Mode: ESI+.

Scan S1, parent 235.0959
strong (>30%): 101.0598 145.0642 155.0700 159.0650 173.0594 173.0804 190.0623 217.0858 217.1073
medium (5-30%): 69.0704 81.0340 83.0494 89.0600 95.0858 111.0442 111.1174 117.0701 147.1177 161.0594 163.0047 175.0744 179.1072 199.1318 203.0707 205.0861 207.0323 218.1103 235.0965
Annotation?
C13H15O4+; most likely C13H14O4 as [M+H]+. No structure assigned. Eluted at 487 s.
Fragment ions: m/z 69.0704 C5H9+ (loss of C8H6O4); m/z 81.0340 C5H5O+ (loss of C8H10O3); m/z 83.0494 C5H7O+ (loss of C8H8O3); m/z 89.0600 C4H9O2+ (loss of C9H6O2); m/z 95.0858 C7H11+ (loss of C6H4O4); m/z 101.0598 C5H9O2+ (loss of C8H6O2); m/z 111.0442 C6H7O2+ (loss of C7H8O2); m/z 117.0701 C9H9+ (loss of C4H6O4); m/z 145.0642 C10H9O+ (loss of C3H6O3); m/z 155.0700 C8H11O3+ (loss of C5H4O); m/z 159.0650 C7H11O4+ (loss of C6H4); m/z 161.0594 C10H9O2+ (loss of C3H6O2); m/z 173.0594 C11H9O2+ (loss of C2H6O2); m/z 175.0744 C11H11O2+ (loss of C2H4O2); m/z 179.1072 C11H15O2+ (loss of C2O2); m/z 190.0623 C11H10O3+•; m/z 203.0707 C12H11O3+ (loss of CH4O); m/z 205.0861 C12H13O3+ (loss of CH2O); m/z 217.0858 C13H13O3+ (loss of H2O); m/z 235.0965 C13H15O4+ precursor

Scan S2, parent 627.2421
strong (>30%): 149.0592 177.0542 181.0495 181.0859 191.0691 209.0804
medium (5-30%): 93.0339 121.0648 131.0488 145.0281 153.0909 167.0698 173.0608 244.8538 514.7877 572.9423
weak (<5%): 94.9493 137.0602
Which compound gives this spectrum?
Best ion formula, uncertain: C33H39O12+. Eluted at 487 s.
Fragment ions: m/z 93.0339 C6H5O+; m/z 121.0648 C8H9O+; m/z 131.0488 C9H7O+; m/z 137.0602 C8H9O2+; m/z 145.0281 C9H5O2+; m/z 149.0592 C9H9O2+; m/z 153.0909 C9H13O2+; m/z 167.0698 C9H11O3+; m/z 177.0542 C10H9O3+; m/z 181.0495 C9H9O4+; m/z 181.0859 C10H13O3+; m/z 191.0691 C11H11O3+; m/z 209.0804 C11H13O4+

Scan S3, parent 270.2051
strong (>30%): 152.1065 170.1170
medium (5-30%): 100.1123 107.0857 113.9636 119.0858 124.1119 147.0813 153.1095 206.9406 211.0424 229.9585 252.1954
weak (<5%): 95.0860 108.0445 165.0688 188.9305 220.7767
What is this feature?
C15H28NO3+; most likely C15H27NO3 as [M+H]+. No structure assigned. Eluted at 508 s.
Fragment ions: m/z 95.0860 C7H11+ (loss of C8H17NO3); m/z 100.1123 C6H14N+ (loss of C9H14O3); m/z 107.0857 C8H11+ (loss of C7H17NO3); m/z 108.0445 C6H6NO+ (loss of C9H22O2); m/z 119.0858 C9H11+ (loss of C6H17NO3); m/z 124.1119 C8H14N+ (loss of C7H14O3); m/z 147.0813 C10H11O+ (loss of C5H17NO2); m/z 152.1065 C9H14NO+ (loss of C6H14O2); m/z 170.1170 C9H16NO2+ (loss of C6H12O); m/z 252.1954 C15H26NO2+ (loss of H2O)

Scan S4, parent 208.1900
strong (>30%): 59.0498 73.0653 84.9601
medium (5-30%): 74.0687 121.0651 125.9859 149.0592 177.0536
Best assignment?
C10H26NO3+; most likely C10H22O3 as [M+NH4]+. No structure assigned. Class: Organooxygen compounds. Eluted at 503 s.
Fragment ions: m/z 59.0498 C3H7O+ (loss of C7H19NO2); m/z 73.0653 C4H9O+ (loss of C6H17NO2)

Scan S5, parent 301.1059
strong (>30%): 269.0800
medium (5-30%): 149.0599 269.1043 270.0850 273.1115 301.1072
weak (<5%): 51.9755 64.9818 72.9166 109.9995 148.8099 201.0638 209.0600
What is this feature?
C17H17O5+; most likely C17H16O5 as [M+H]+. No structure assigned. Eluted at 507 s.
Fragment ions: m/z 149.0599 C9H9O2+ (loss of C8H8O3); m/z 209.0600 C14H9O2+ (loss of C3H8O3); m/z 269.0800 C16H13O4+ (loss of CH4O); m/z 273.1115 C16H17O4+ (loss of CO); m/z 301.1072 C17H17O5+ precursor

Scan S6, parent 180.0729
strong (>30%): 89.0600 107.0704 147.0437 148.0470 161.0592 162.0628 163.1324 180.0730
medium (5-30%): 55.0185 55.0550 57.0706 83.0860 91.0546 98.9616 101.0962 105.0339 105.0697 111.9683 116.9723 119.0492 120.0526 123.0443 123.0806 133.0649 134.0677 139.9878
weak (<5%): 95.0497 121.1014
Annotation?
Composition C10H11O3+; not identified further. What was isolated is the M+1 isotope of that ion. Eluted at 486 s.

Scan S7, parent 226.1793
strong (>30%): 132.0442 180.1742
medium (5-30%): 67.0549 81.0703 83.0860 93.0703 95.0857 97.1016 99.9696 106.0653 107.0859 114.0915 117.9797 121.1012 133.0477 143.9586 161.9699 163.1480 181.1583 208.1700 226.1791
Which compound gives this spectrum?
Composition C13H24NO2+; not identified further. Eluted at 501 s.

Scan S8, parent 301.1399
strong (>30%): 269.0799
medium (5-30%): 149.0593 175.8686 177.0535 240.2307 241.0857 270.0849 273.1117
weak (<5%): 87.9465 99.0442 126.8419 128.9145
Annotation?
Reads as metal adduct ion. Eluted at 505 s.

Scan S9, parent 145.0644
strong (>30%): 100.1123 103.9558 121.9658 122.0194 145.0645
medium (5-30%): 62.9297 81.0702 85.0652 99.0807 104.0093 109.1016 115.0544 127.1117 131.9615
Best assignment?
Best ion formula, uncertain: C10H9O+. Some main peaks are unassigned, so the spectrum may be mixed. Eluted at 492 s.

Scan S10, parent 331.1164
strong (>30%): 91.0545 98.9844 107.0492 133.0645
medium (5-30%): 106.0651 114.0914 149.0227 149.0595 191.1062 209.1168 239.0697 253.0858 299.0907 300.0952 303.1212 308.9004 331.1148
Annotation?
C18H19O6+; most likely C18H18O6 as [M+H]+. No structure assigned. Eluted at 501 s.
Fragment ions: m/z 91.0545 C7H7+; m/z 107.0492 C7H7O+; m/z 133.0645 C9H9O+ (loss of C9H10O5); m/z 149.0227 C8H5O3+ (loss of C10H14O3); m/z 149.0595 C9H9O2+ (loss of C9H10O4); m/z 191.1062 C12H15O2+ (loss of C6H4O4); m/z 239.0697 C15H11O3+ (loss of C3H8O3); m/z 253.0858 C16H13O3+ (loss of C2H6O3); m/z 299.0907 C17H15O5+ (loss of CH4O); m/z 303.1212 C17H19O5+ (loss of CO); m/z 331.1148 C18H19O6+ precursor

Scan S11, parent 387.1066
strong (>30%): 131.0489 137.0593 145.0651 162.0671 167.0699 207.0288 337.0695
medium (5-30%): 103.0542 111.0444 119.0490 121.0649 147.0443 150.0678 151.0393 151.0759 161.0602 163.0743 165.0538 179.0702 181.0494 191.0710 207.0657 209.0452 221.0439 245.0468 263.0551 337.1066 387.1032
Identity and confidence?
Tentatively Cleomiscosin B, COc1cc(C2Oc3c(c(OC)cc4ccc(=O)oc34)OC2CO)ccc1O or a related isomer (C20H18O8, [M+H]+). Class: Coumarinolignans. Eluted at 488 s.
Fragment ions: m/z 103.0542 C8H7+; m/z 111.0444 C6H7O2+; m/z 119.0490 C8H7O+; m/z 121.0649 C8H9O+; m/z 131.0489 C9H7O+; m/z 137.0593 C8H9O2+; m/z 145.0651 C10H9O+; m/z 147.0443 C9H7O2+; m/z 150.0678 C9H10O2+•; m/z 151.0393 C8H7O3+; m/z 151.0759 C9H11O2+; m/z 161.0602 C10H9O2+; m/z 162.0671 C10H10O2+•; m/z 163.0743 C10H11O2+; m/z 165.0538 C9H9O3+; m/z 167.0699 C9H11O3+; m/z 179.0702 C10H11O3+; m/z 181.0494 C9H9O4+; m/z 191.0710 C11H11O3+ (loss of C9H8O5); m/z 207.0288 C10H7O5+ (loss of C10H12O3); m/z 207.0657 C11H11O4+ (loss of C9H8O4); m/z 209.0452 C10H9O5+ (loss of C10H10O3); m/z 221.0439 C11H9O5+ (loss of C9H10O3); m/z 263.0551 C13H11O6+ (loss of C7H8O2); m/z 337.0695 C19H13O6+ (loss of CH6O2); m/z 387.1032 C20H19O8+ precursor
Chance of each structure for C20H18O8 [M+H]+: Cleomiscosin B, COc1cc(C2Oc3c(c(OC)cc4ccc(=O)oc34)OC2CO)ccc1O 0.36; Cleomiscosin A, COc1cc(C2Oc3c(OC)cc4ccc(=O)oc4c3OC2CO)ccc1O 0.23; COc1ccc(C2Oc3c(OC)cc4ccc(=O)oc4c3OC2CO)cc1O 0.06; not listed 0.35

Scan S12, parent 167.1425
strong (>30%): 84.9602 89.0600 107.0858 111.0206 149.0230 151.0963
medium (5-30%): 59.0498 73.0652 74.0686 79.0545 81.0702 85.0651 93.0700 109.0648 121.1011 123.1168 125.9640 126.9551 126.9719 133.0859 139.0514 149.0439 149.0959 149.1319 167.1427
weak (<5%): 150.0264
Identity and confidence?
Composition C11H19O+; not identified further. This ion alone may not settle the call. Some main peaks are unassigned, so the spectrum may be mixed. Eluted at 512 s.

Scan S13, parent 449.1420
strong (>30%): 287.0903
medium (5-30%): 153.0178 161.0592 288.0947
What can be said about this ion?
Likely Isosakuranin, COc1ccc(C2CC(=O)c3c(O)cc(OC4OC(CO)C(O)C(O)C4O)cc3O2)cc1 or a close isomer (C22H24O10, [M+H]+). Class: Flavonoids. Eluted at 485 s.
Fragment ions: m/z 153.0178 C7H5O4+; m/z 161.0592 C10H9O2+; m/z 287.0903 C16H15O5+ (loss of C6H10O5)
Chance of each structure for C22H24O10 [M+H]+: Isosakuranin, COc1ccc(C2CC(=O)c3c(O)cc(OC4OC(CO)C(O)C(O)C4O)cc3O2)cc1 0.10; not listed 0.90

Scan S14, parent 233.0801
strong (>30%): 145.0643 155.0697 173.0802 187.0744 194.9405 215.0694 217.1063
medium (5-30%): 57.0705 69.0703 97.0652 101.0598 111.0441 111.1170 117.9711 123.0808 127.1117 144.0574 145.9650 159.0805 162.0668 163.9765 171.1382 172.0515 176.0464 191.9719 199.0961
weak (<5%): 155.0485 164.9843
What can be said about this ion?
C13H13O4+; most likely C13H12O4 as [M+H]+. No structure assigned. Eluted at 507 s.
Fragment ions: m/z 69.0703 C5H9+ (loss of C8H4O4); m/z 97.0652 C6H9O+ (loss of C7H4O3); m/z 101.0598 C5H9O2+ (loss of C8H4O2); m/z 111.0441 C6H7O2+ (loss of C7H6O2); m/z 145.0643 C10H9O+ (loss of C3H4O3); m/z 155.0485 C11H7O+ (loss of C2H6O3); m/z 159.0805 C11H11O+ (loss of C2H2O3); m/z 162.0668 C10H10O2+•; m/z 187.0744 C12H11O2+ (loss of CH2O2); m/z 215.0694 C13H11O3+ (loss of H2O)

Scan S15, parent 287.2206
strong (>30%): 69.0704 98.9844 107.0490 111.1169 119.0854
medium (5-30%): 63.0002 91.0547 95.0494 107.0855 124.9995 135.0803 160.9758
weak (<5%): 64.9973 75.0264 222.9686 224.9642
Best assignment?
[M+H]+ of C16H30O4, probably 2,2,4-Trimethyl-1,3-pentadienol diisobutyrate, CC(C)C(=O)OCC(C)(C)C(OC(=O)C(C)C)C(C)C. Eluted at 508 s.
Fragment ions: m/z 69.0704 C5H9+; m/z 91.0547 C7H7+ (loss of C9H24O4); m/z 95.0494 C6H7O+ (loss of C10H24O3); m/z 107.0490 C7H7O+ (loss of C9H24O3); m/z 107.0855 C8H11+ (loss of C8H20O4); m/z 111.1169 C8H15+ (loss of C8H16O4); m/z 119.0854 C9H11+ (loss of C7H20O4); m/z 135.0803 C9H11O+ (loss of C7H20O3)
Chance of each structure for C16H30O4 [M+H]+: 2,2,4-Trimethyl-1,3-pentadienol diisobutyrate, CC(C)C(=O)OCC(C)(C)C(OC(=O)C(C)C)C(C)C 0.79; not listed 0.21

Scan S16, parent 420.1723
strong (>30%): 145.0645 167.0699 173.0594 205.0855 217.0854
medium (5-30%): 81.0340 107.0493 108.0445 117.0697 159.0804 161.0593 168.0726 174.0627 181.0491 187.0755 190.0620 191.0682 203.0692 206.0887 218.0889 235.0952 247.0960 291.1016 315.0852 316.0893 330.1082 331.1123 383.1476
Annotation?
Reads as calcium adduct ion (CaC17H34NO6S+). Eluted at 489 s.

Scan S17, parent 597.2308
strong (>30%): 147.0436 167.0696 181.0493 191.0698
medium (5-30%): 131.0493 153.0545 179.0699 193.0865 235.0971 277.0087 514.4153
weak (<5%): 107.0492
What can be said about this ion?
C32H37O11+; most likely C32H36O11 as [M+H]+. No structure assigned. Class: Furanoid lignans. Eluted at 488 s.
Fragment ions: m/z 107.0492 C7H7O+; m/z 131.0493 C9H7O+; m/z 147.0436 C9H7O2+; m/z 153.0545 C8H9O3+; m/z 167.0696 C9H11O3+; m/z 179.0699 C10H11O3+; m/z 181.0493 C9H9O4+; m/z 191.0698 C11H11O3+; m/z 193.0865 C11H13O3+; m/z 235.0971 C13H15O4+

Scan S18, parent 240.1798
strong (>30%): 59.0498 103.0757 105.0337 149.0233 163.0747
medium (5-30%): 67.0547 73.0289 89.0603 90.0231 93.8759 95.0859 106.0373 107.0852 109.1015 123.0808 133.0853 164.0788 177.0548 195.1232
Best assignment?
Composition C10H26NO5+; not identified further. Eluted at 501 s.

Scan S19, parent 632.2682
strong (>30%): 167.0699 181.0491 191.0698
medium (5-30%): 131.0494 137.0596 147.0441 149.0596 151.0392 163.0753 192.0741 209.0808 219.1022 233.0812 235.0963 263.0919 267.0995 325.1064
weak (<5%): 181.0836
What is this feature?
Tentatively buddlenol C, COc1cc(C(O)C(CO)Oc2c(OC)cc(C3OCC4C(c5cc(OC)c(O)c(OC)c5)OCC34)cc2OC)ccc1O or a related isomer (C32H38O12, [M+NH4]+). Class: Furanoid lignans. Eluted at 489 s.
Fragment ions: m/z 131.0494 C9H7O+; m/z 137.0596 C8H9O2+; m/z 147.0441 C9H7O2+; m/z 149.0596 C9H9O2+; m/z 151.0392 C8H7O3+; m/z 163.0753 C10H11O2+; m/z 167.0699 C9H11O3+; m/z 181.0491 C9H9O4+; m/z 191.0698 C11H11O3+; m/z 209.0808 C11H13O4+; m/z 219.1022 C13H15O3+; m/z 233.0812 C13H13O4+; m/z 235.0963 C13H15O4+; m/z 263.0919 C14H15O5+; m/z 325.1064 C19H17O5+

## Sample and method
Listed for the study as a whole: Bacteria, Fungi
MS platform: Q Exactive Plus
Study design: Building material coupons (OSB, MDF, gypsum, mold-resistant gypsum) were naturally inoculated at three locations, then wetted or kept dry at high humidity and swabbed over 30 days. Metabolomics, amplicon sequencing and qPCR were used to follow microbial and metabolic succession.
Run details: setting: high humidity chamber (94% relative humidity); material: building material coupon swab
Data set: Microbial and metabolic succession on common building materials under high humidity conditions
